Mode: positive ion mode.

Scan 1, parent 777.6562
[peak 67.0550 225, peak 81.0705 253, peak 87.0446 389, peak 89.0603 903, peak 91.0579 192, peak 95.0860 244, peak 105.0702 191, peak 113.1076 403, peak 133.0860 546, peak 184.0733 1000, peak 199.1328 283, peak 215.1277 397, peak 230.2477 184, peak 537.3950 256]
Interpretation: Small ions: 113.1076 C6H13N2+, 105.0702 C8H9+, 95.0860 C7H11+, 89.0603 C4H9O2+, 87.0446 C4H7O2+, 81.0705 C6H9+, 67.0550 C5H7+. Formula: undetermined. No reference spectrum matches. Collision energy 25.

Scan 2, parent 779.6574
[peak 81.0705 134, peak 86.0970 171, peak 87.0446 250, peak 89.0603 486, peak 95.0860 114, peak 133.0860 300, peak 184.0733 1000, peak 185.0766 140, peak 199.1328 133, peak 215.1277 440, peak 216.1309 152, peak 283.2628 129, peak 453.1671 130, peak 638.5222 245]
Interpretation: Small ions: 95.0860 C7H11+, 89.0603 C4H9O2+, 87.0446 C4H7O2+, 86.0970 C5H12N+, 81.0705 C6H9+. Formula: undetermined. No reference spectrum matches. Collision energy 25.

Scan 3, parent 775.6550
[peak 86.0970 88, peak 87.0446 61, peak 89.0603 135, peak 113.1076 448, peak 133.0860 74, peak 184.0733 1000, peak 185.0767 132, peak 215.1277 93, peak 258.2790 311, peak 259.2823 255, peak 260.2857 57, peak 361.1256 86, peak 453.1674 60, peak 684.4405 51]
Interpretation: Small ions: 89.0603 C4H9O2+, 87.0446 C4H7O2+, 86.0970 C5H12N+. Formula: undetermined. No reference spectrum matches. Collision energy 25.

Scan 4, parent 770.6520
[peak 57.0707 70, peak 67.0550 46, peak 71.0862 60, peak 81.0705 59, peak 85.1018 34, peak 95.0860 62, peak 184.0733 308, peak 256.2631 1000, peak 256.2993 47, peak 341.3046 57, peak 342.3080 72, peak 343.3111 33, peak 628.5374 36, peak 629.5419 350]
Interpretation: Small ions: 95.0860 C7H11+, 81.0705 C6H9+, 71.0862 C5H11+, 57.0707 C4H9+. Formula: undetermined. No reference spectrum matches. Collision energy 25.

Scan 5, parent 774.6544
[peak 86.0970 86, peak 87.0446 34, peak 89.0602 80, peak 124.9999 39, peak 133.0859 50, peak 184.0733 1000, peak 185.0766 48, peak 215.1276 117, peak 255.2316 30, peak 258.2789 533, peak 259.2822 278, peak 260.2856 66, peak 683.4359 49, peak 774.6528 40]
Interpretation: Small ions: 89.0602 C4H9O2+, 86.0970 C5H12N+. Formula: undetermined. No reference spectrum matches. Collision energy 25.

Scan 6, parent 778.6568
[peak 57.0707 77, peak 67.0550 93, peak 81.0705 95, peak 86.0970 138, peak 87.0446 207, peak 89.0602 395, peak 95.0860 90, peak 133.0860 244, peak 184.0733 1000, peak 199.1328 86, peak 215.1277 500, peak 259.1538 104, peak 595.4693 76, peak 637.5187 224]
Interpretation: Small ions: 95.0860 C7H11+, 89.0602 C4H9O2+, 87.0446 C4H7O2+, 86.0970 C5H12N+, 81.0705 C6H9+, 67.0550 C5H7+, 57.0707 C4H9+. Formula: undetermined. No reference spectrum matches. Collision energy 25.

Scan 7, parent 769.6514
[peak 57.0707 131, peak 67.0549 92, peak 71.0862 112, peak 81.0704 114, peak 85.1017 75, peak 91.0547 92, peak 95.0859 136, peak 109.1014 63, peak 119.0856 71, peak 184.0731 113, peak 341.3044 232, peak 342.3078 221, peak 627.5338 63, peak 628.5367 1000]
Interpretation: Small ions: 95.0859 C7H11+, 91.0547 C7H7+, 85.1017 C6H13+, 81.0704 C6H9+, 71.0862 C5H11+, 67.0549 C5H7+, 57.0707 C4H9+. Formula: undetermined. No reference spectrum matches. Collision energy 25.

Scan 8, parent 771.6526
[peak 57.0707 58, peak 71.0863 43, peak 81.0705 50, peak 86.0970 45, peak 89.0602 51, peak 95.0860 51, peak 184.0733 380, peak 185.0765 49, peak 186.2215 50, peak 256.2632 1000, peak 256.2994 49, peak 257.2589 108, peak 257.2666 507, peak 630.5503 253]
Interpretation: Small ions: 95.0860 C7H11+, 89.0602 C4H9O2+, 81.0705 C6H9+, 57.0707 C4H9+. Formula: undetermined. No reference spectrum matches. Collision energy 25.

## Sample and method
Organism: Mus musculus
MS platform: Thermo Q Exactive Plus Orbitrap
Time: 12 weeks
Treatment: vehicle (PBS)
Material: liver
Sample metadata: chromatography: None (Direct infusion); sample source: Liver; condition: PBS
Title: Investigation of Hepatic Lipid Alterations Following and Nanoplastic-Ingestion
